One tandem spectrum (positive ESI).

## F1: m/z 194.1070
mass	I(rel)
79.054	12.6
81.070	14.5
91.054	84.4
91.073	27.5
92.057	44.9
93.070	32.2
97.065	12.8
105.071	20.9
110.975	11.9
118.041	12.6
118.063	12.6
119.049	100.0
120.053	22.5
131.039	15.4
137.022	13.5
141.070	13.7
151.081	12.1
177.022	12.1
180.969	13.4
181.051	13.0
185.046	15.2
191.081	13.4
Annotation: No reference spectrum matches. No confident formula. tR 4.8 min.

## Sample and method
Organism or sample type: Mus musculus
Mass spectrometer: maXis
Sample: treatment stage: Post-treatment; material: feces; time: day after treatment: d14; method: C18 reverse phase, positive ESI LC-MS/MS; treatment: pHMO in drinking water
